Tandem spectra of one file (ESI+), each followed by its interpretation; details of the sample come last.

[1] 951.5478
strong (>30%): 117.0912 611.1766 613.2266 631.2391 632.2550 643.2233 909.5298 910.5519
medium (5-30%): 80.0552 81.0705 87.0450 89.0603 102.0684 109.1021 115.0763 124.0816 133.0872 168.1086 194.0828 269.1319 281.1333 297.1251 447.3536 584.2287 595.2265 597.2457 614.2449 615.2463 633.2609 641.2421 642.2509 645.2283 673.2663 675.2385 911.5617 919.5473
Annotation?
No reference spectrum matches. No confident formula. Fragments with one fitting formula: 117.0912 C6H13O2+, 115.0763 C6H11O2+, 109.1021 C8H13+, 89.0603 C4H9O2+, 87.0450 C4H7O2+, 81.0705 C6H9+. Retention 6.4 min.

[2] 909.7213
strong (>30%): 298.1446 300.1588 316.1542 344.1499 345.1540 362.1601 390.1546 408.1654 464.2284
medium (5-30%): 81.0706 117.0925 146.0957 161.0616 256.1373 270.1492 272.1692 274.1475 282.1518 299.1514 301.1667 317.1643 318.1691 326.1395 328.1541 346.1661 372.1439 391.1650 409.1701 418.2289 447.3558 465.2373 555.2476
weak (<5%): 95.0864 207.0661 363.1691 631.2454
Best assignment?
Tentative composition C57H97O8+. Another ion of the same compound would help confirm this. Some main peaks are unassigned, so the spectrum may be mixed. Retention 6.4 min.

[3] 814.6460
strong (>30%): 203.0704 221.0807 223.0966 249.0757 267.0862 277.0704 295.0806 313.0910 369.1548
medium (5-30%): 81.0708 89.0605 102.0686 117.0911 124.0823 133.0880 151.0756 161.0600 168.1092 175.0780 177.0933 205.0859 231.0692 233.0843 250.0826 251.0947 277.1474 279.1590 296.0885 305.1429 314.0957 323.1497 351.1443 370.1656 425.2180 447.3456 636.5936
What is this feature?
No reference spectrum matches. No confident formula. Fragments with one fitting formula: 117.0911 C6H13O2+, 89.0605 C4H9O2+. Retention 6.5 min.

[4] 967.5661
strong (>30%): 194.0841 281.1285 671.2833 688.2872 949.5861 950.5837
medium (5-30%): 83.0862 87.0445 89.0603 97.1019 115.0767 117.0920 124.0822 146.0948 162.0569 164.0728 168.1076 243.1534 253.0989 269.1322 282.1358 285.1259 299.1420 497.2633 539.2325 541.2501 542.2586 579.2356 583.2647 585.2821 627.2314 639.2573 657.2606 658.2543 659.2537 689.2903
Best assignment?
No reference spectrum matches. No confident formula. Fragments with one fitting formula: 97.1019 C7H13+, 89.0603 C4H9O2+, 87.0445 C4H7O2+, 83.0862 C6H11+. Retention 6.6 min.

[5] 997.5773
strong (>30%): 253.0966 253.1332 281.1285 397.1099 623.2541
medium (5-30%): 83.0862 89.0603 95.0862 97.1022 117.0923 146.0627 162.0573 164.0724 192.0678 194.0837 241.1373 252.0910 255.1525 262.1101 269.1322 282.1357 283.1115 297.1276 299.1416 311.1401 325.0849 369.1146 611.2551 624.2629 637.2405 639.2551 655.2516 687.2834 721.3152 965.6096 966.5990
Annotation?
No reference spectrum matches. No confident formula. Fragments with one fitting formula: 95.0862 C7H11+, 89.0603 C4H9O2+, 83.0862 C6H11+. Retention 6.8 min.

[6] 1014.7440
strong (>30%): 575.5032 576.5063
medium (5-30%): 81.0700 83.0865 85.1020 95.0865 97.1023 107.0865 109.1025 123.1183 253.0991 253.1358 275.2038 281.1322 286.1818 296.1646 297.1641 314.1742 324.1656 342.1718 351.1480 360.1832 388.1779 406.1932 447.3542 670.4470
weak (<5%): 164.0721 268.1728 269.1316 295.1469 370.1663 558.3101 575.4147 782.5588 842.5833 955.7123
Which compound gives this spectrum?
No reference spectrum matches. No confident formula. Fragments with one fitting formula: 85.1020 C6H13+, 81.0700 C6H9+. Retention 6.8 min.

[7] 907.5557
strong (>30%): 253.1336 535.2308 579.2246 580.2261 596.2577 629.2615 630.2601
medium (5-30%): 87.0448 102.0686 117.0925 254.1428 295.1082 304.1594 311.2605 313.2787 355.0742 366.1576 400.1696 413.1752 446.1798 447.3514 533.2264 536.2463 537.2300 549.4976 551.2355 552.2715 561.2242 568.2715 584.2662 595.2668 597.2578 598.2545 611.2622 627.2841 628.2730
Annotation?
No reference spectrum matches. No confident formula. Fragments with one fitting formula: 87.0448 C4H7O2+. Retention 6.8 min.

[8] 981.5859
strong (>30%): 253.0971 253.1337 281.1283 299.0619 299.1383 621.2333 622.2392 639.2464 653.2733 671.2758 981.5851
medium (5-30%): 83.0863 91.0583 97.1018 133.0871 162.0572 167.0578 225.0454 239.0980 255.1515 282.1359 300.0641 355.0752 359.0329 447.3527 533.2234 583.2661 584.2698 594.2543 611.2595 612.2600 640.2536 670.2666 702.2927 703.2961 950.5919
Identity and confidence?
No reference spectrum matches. No confident formula. Fragments with one fitting formula: 97.1018 C7H13+, 83.0863 C6H11+. Retention 6.8 min.

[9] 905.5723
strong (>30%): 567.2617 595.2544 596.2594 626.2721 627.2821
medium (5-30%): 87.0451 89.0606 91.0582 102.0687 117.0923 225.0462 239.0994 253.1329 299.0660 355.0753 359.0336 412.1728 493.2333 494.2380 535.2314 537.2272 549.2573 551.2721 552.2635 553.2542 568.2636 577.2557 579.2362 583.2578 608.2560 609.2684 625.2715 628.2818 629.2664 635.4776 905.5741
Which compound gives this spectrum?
Tentative composition C55H75N4O7+. What was isolated is the M+2 isotope of that ion. (p = 0.61). Retention 6.8 min.

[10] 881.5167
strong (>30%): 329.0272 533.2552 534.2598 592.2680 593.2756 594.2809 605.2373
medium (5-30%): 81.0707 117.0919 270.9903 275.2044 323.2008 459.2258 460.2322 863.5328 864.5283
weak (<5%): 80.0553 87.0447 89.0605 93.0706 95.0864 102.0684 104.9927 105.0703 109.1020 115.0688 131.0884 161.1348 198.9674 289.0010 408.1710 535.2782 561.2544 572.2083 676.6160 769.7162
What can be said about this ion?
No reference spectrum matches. No confident formula. Fragments with one fitting formula: 117.0919 C6H13O2+, 81.0707 C6H9+. Retention 6.9 min.

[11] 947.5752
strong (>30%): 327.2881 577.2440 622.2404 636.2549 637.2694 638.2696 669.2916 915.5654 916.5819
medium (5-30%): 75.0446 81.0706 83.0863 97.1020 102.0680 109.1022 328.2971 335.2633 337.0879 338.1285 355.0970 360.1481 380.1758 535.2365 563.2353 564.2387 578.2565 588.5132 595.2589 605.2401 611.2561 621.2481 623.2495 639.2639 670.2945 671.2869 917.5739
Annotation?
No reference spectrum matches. No confident formula. Fragments with one fitting formula: 97.1020 C7H13+, 83.0863 C6H11+, 81.0706 C6H9+, 75.0446 C3H7O2+. Retention 6.9 min.

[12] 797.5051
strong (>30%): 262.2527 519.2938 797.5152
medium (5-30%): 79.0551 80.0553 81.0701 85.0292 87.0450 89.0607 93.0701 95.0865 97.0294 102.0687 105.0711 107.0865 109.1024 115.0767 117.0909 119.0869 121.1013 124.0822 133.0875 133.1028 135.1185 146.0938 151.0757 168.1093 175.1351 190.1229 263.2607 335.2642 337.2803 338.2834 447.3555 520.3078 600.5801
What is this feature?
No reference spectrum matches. No confident formula. Fragments with one fitting formula: 93.0701 C7H9+, 85.0292 C4H5O2+, 81.0701 C6H9+, 79.0551 C6H7+. Retention 6.9 min.

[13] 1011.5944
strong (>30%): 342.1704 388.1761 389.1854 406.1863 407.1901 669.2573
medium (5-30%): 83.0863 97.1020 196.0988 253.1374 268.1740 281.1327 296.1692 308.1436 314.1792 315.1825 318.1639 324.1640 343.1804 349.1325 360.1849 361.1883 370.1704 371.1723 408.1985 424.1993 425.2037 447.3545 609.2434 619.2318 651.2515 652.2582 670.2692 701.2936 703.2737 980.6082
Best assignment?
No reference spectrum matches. No confident formula. Fragments with one fitting formula: 97.1020 C7H13+, 83.0863 C6H11+. Retention 6.9 min.

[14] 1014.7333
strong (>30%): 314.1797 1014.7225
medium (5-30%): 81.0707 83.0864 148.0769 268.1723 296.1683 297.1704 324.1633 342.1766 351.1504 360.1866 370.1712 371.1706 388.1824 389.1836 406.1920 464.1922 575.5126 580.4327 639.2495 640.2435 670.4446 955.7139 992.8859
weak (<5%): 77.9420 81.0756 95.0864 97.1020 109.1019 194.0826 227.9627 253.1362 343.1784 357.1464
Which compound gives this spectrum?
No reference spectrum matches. No confident formula. Fragments with one fitting formula: 109.1019 C8H13+, 97.1020 C7H13+, 95.0864 C7H11+, 83.0864 C6H11+, 81.0707 C6H9+. Retention 6.9 min.

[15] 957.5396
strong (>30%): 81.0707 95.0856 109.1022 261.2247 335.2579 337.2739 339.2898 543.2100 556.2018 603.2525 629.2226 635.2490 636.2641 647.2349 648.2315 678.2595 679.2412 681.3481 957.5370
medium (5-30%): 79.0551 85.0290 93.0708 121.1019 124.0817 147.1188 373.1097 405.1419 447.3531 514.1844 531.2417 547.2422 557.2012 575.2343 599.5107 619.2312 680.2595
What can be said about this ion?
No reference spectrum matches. No confident formula. Fragments with one fitting formula: 95.0856 C7H11+, 85.0290 C4H5O2+, 81.0707 C6H9+, 79.0551 C6H7+. Retention 6.9 min.

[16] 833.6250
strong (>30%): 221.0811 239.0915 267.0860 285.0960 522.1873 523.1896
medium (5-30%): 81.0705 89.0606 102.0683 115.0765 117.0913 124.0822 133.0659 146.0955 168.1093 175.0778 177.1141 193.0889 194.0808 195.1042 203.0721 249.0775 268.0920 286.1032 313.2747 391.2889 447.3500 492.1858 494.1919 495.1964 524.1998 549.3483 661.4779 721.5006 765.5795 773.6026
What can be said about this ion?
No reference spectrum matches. No confident formula. Neutral losses: C2H4O2 to 773.6026. Fragments with one fitting formula: 117.0913 C6H13O2+, 89.0606 C4H9O2+, 81.0705 C6H9+. Retention 6.9 min.

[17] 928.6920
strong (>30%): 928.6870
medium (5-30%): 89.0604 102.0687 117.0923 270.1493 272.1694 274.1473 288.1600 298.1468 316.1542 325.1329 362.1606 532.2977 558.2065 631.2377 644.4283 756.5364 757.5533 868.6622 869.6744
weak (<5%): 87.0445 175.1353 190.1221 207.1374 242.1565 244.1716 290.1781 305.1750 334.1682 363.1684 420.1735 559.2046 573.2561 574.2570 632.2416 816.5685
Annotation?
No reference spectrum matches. No confident formula. Fragments with one fitting formula: 89.0604 C4H9O2+, 87.0445 C4H7O2+. Retention 7.0 min.

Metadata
Source: Zea mays
Mass spectrometer: Q-Exactive
Preparation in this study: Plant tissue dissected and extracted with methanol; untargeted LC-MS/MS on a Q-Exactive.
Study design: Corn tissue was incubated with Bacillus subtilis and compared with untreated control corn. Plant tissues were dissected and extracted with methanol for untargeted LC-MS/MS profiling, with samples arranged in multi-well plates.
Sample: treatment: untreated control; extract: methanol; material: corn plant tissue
Dataset: Corn-Bacillus Interaction V
